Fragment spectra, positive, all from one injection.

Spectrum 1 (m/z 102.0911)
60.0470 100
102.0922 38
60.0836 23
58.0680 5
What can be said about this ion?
Tentative composition C5H12NO+. Some main peaks are unassigned, so the spectrum may be mixed. It comes off at 1.6 min.

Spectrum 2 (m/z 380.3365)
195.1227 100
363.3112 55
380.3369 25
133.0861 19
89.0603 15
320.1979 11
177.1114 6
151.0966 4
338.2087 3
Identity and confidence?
Likely 3,6,9,12-Tetraoxatetracosan-1-ol, CCCCCCCCCCCCOCCOCCOCCOCCO or a close isomer (C20H42O5, [M+NH4]+). Likely class: Organooxygen compounds. (p = 0.79). It comes off at 1.8 min.
Peak assignments: 151.0966 C6H15O4+; 195.1227 C8H19O5+ loss of C12H27N; 363.3112 C20H43O5+ loss of NH3; 380.3369 C20H46NO5+ (precursor)
Candidates for C20H42O5 [M+NH4]+, with the chance of each: 0.79 3,6,9,12-Tetraoxatetracosan-1-ol, CCCCCCCCCCCCOCCOCCOCCOCCO; 0.04 2-[2-[2-[2-(3-methylundecoxy)ethoxy]ethoxy]ethoxy]ethanol, CCCCCCCCC(C)CCOCCOCCOCCOCCO; 0.17 something else

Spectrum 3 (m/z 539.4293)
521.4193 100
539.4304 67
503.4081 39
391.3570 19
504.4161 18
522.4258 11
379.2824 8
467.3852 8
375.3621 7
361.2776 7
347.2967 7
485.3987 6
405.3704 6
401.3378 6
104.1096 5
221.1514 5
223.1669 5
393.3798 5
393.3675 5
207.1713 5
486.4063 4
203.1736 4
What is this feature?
Likely formula C32H58O6 ([M+H]+, ion C32H59O6+). (p = 0.70). It comes off at 1.5 min.
Peak assignments: 347.2967 C23H39O2+ loss of C9H20O4; 375.3621 C26H47O+ loss of C6H12O5; 379.2824 C23H39O4+ loss of C9H20O2; 391.3570 C26H47O2+ loss of C6H12O4; 405.3704 C27H49O2+ loss of C5H10O4; 467.3852 C32H51O2+ loss of H8O4; 485.3987 C32H53O3+ loss of 3 H2O; 503.4081 C32H55O4+ loss of 2 H2O; 504.4161 C32H56O4+•; 521.4193 C32H57O5+ loss of H2O; 522.4258 C32H58O5+•; 539.4304 C32H59O6+ (precursor)
Candidates for C32H58O6 [M+H]+, with the chance of each: 0.11 13,20-dioxodotriacontanedioic acid, O=C(O)CCCCCCCCCCCC(=O)CCCCCCC(=O)CCCCCCCCCCCC(=O)O; 0.89 something else

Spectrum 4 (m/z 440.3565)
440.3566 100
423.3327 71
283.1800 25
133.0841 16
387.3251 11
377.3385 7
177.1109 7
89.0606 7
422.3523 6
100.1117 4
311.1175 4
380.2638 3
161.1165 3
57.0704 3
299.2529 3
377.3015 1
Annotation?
Tentative composition C22H50NO7+. A better scan would help confirm this. (p = 0.70). It comes off at 1.2 min.
Peak assignments: 57.0704 C4H9+; 89.0606 C4H9O2+; 161.1165 C8H17O3+; 177.1109 C8H17O4+; 423.3327 C22H47O7+ loss of NH3; 440.3566 C22H50NO7+ (precursor)
Candidates for C22H46O7 [M+NH4]+, with the chance of each: 0.38 CCCCCCCCCCOCCOCCOCCOCCOCCOCCO; 0.03 CC(C)CCCCCCCOCCOCCOCCOCCOCCOCCO; 0.59 something else

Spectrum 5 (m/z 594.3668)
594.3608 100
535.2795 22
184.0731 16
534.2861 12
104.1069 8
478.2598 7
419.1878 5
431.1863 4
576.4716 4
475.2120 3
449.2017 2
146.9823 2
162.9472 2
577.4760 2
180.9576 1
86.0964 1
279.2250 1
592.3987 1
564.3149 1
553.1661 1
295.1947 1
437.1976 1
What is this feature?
Small ions: 104.1069 C5H14NO+, 86.0964 C5H12N+. Often a marker: 104.1069 (choline); isomers are possible. No formula scored well. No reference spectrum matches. It comes off at 1.8 min.

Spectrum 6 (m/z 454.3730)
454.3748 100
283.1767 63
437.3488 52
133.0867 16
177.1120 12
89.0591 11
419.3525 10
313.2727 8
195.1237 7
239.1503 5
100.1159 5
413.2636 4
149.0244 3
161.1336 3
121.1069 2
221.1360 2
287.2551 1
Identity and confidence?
Tentatively CCCCCCCCCCCOCCOCCOCCOCCOCCOCCO or a related isomer (C23H48O7, [M+NH4]+). Likely class: Organooxygen compounds. (p = 0.50). It comes off at 1.4 min.
Peak assignments: 89.0591 C4H9O2+; 133.0867 C6H13O3+; 161.1336 C12H17+; 177.1120 C8H17O4+; 195.1237 C8H19O5+; 239.1503 C10H23O6+; 283.1767 C12H27O7+ loss of C11H25N; 437.3488 C23H49O7+ loss of NH3; 454.3748 C23H52NO7+ (precursor)
Candidates for C23H48O7 [M+NH4]+, with the chance of each: 0.39 CCCCCCCCCCCOCCOCCOCCOCCOCCOCCO; 0.03 CCCCCCCCCC(C)OCCOCCOCCOCCOCCOCCO (in silico); 0.58 something else

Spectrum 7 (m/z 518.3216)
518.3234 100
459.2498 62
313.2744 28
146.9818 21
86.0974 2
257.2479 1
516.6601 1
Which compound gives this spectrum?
Tentatively the lipid LPC 16:0 (C24H50NO7P, [M+Na]+). (p = 0.64). It comes off at 1.5 min.
Peak assignments: 146.9818 C2H5NaO4P+; 313.2744 C19H37O3+; 459.2498 C21H41NaO7P+ loss of C3H9N; 518.3234 C24H50NNaO7P+ (precursor)

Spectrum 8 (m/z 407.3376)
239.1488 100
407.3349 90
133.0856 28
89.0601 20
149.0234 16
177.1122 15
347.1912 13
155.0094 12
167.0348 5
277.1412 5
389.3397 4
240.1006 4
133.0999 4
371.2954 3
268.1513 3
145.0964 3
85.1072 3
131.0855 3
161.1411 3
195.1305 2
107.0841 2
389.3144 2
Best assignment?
Tentatively Laureth-5, CCCCCCCCCCCCOCCOCCOCCOCCOCCO or a related isomer (C22H46O6, [M+H]+). (p = 0.59). It comes off at 1.7 min.
Peak assignments: 239.1488 C10H23O6+ loss of C12H24; 407.3349 C22H47O6+ (precursor)
Candidates for C22H46O6 [M+H]+, with the chance of each: 0.38 Laureth-5, CCCCCCCCCCCCOCCOCCOCCOCCOCCO; 0.09 CCCCCCCCCCC(C)OCCOCCOCCOCCOCCO; 0.53 something else

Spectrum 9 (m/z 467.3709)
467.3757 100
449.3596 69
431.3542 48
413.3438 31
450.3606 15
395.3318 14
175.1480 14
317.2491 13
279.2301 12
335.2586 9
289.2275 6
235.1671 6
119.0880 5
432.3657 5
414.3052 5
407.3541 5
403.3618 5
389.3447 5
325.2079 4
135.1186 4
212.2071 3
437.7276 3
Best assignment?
Losses from the precursor: H2O to 449.3596. Ranked ion formulas (unconfirmed): C28H51O5+ 0.86. The first would be C28H50O5 as [M+H]+. If C28H51O5+: assigned ions: 449.3596 C28H49O4+, 431.3542 C28H47O3+, 413.3438 C28H45O2+, 407.3541 C26H47O3+, 395.3318 C28H43O+, 335.2586 C21H35O3+, 279.2301 C18H31O2+, 175.1480 C13H19+. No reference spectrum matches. It comes off at 1.4 min.

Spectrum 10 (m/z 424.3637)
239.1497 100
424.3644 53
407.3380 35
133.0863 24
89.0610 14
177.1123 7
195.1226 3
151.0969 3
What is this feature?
Likely Laureth-5, CCCCCCCCCCCCOCCOCCOCCOCCOCCO or a close isomer (C22H46O6, [M+NH4]+). Likely class: Organooxygen compounds. (p = 0.78). It comes off at 1.7 min.
Peak assignments: 239.1497 C10H23O6+ loss of C12H27N; 407.3380 C22H47O6+ loss of NH3; 424.3644 C22H50NO6+ (precursor)
Candidates for C22H46O6 [M+NH4]+, with the chance of each: 0.78 Laureth-5, CCCCCCCCCCCCOCCOCCOCCOCCOCCO; 0.04 CCCCCCCCCCC(C)OCCOCCOCCOCCOCCO; 0.18 something else

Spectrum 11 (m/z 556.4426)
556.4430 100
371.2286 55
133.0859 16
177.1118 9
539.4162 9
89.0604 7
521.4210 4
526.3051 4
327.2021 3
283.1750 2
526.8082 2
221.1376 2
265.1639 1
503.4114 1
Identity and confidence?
Likely Octaethylene glycol monododecyl ether, CCCCCCCCCCCCOCCOCCOCCOCCOCCOCCOCCOCCO or a close isomer (C28H58O9, [M+NH4]+). Likely class: Organooxygen compounds. (p = 0.71). It comes off at 1.6 min.
Peak assignments: 89.0604 C4H9O2+; 133.0859 C6H13O3+; 177.1118 C8H17O4+; 283.1750 C12H27O7+; 327.2021 C14H31O8+; 371.2286 C16H35O9+ loss of C12H27N; 539.4162 C28H59O9+ loss of NH3; 556.4430 C28H62NO9+ (precursor)
Candidates for C28H58O9 [M+NH4]+, with the chance of each: 0.71 Octaethylene glycol monododecyl ether, CCCCCCCCCCCCOCCOCCOCCOCCOCCOCCOCCOCCO; 0.29 something else

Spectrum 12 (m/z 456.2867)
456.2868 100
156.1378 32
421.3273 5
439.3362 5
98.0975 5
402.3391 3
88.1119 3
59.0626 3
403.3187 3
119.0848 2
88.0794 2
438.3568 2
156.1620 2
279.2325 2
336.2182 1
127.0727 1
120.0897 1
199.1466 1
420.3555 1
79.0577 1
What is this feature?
Small ions: 98.0975 C6H12N+, 88.1119 C5H14N+. No formula scored well. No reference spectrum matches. It comes off at 1.2 min.

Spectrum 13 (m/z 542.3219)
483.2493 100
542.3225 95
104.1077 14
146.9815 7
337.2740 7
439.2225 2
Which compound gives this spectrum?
Likely formula C26H50NO7P ([M+Na]+, ion C26H50NNaO7P+). Likely class: Glycerophospholipids. (p = 0.97). It comes off at 1.4 min.
Peak assignments: 104.1077 C5H14NO+; 146.9815 C2H5NaO4P+; 337.2740 C21H37O3+; 483.2493 C23H41NaO7P+ loss of C3H9N; 542.3225 C26H50NNaO7P+ (precursor)

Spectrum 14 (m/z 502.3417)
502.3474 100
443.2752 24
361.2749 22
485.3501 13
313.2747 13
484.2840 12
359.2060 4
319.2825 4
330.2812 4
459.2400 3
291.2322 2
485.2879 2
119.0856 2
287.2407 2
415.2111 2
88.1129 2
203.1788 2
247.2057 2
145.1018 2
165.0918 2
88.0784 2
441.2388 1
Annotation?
Small ions: 145.1018 C11H13+, 119.0856 C9H11+, 88.1129 C5H14N+. No formula scored well. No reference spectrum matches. It comes off at 1.5 min.

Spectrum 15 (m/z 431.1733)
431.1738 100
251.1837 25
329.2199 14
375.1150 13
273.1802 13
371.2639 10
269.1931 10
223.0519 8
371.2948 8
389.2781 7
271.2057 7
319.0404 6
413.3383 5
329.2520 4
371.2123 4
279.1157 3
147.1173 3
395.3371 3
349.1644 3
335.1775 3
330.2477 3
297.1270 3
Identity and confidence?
Small ions: 147.1173 C11H15+. No formula scored well. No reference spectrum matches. It comes off at 1.5 min.

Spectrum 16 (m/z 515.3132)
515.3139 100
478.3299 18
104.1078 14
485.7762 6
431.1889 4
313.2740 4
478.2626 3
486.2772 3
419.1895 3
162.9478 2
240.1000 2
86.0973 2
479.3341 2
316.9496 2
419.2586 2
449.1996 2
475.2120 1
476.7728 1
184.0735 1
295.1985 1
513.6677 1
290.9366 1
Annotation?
Small ions: 104.1078 C5H14NO+, 86.0973 C5H12N+. Often a marker: 104.1078 (choline); isomers are possible. No formula scored well. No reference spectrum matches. It comes off at 1.6 min.

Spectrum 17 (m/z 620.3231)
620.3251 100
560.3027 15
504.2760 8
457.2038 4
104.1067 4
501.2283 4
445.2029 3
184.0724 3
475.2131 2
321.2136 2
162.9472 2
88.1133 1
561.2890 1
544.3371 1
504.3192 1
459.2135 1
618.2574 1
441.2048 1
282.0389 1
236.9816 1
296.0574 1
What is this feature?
Losses from the precursor: C2H4O2 to 560.3027. Small ions: 104.1067 C5H14NO+. Often a marker: 104.1067 (choline); isomers are possible. No formula scored well. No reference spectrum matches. It comes off at 1.8 min.

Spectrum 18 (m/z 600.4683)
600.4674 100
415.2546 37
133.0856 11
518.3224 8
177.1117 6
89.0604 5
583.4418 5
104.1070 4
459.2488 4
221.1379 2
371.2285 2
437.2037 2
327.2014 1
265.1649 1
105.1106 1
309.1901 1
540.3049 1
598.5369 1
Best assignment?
Tentatively Polidocanol, CCCCCCCCCCCCOCCOCCOCCOCCOCCOCCOCCOCCOCCO or a related isomer (C30H62O10, [M+NH4]+). Likely class: Organooxygen compounds. (p = 0.66). It comes off at 1.6 min.
Peak assignments: 89.0604 C4H9O2+; 133.0856 C6H13O3+; 177.1117 C8H17O4+; 221.1379 C10H21O5+; 371.2285 C16H35O9+; 415.2546 C18H39O10+ loss of C12H27N; 583.4418 C30H63O10+ loss of NH3; 600.4674 C30H66NO10+ (precursor)
Candidates for C30H62O10 [M+NH4]+, with the chance of each: 0.66 Polidocanol, CCCCCCCCCCCCOCCOCCOCCOCCOCCOCCOCCOCCOCCO; 0.03 CCCCCCCCCCC(C)OCCOCCOCCOCCOCCOCCOCCOCCOCCO (in silico); 0.31 something else

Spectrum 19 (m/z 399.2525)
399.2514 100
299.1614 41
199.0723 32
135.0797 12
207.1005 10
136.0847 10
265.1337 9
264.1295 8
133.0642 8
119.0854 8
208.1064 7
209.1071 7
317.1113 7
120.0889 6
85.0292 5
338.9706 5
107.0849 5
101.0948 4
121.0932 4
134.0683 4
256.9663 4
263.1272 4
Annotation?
Tentatively Tri(butoxyethyl)phosphate, CCCCOCCOP(=O)(OCCOCCCC)OCCOCCCC or a related isomer (C18H39O7P, [M+H]+). (p = 0.58). It comes off at 1.2 min.
Peak assignments: 85.0292 C4H5O2+; 101.0948 C6H13O+; 107.0849 C8H11+; 119.0854 C9H11+; 133.0642 C9H9O+; 135.0797 C9H11O+; 199.0723 C6H16O5P+; 207.1005 C12H15O3+ loss of C6H25O4P; 299.1614 C12H28O6P+ loss of C6H12O; 399.2514 C18H40O7P+ (precursor)
Candidates for C18H39O7P [M+H]+, with the chance of each: 0.70 Tri(butoxyethyl)phosphate, CCCCOCCOP(=O)(OCCOCCCC)OCCOCCCC; 0.04 tris[1-(2-methylpropoxy)ethyl] phosphate, CC(C)COC(C)OP(=O)(OC(C)OCC(C)C)OC(C)OCC(C)C; 0.26 something else

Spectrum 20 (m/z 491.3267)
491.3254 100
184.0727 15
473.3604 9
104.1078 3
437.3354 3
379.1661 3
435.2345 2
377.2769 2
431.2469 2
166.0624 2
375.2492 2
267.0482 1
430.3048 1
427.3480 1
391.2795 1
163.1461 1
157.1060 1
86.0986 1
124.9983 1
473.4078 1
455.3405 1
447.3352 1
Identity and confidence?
Tentatively the lipid SM 19:2;O2 (C24H47N2O6P, [M+H]+). It comes off at 1.3 min.

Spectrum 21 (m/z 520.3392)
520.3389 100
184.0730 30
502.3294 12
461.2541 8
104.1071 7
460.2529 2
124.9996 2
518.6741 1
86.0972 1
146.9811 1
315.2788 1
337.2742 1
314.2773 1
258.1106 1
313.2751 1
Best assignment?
Tentatively the lipid LPC 18:2 (C26H50NO7P, [M+H]+). (p = 0.57). It comes off at 1.5 min.
Peak assignments: 104.1071 C5H14NO+; 124.9996 C2H6O4P+; 184.0730 C5H15NO4P+; 502.3294 C26H49NO6P+ loss of H2O; 520.3389 C26H51NO7P+ (precursor)

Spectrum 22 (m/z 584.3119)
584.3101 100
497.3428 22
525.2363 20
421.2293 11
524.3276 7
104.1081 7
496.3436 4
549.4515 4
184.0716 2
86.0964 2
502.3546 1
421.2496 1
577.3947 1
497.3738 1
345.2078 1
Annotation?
Tentative composition C28H52KNO7P+. This ion alone may not settle the call. (p = 0.69). It comes off at 1.6 min.
Peak assignments: 86.0964 C5H12N+; 104.1081 C5H14NO+; 184.0716 C9H12O4+•; 525.2363 C25H43KO7P+ loss of C3H9N; 584.3101 C28H52KNO7P+ (precursor)

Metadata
Preparation in this study: Serum lipid extraction.
Method: LC-QTOF positive mode
Run type: pooled QC
Dataset: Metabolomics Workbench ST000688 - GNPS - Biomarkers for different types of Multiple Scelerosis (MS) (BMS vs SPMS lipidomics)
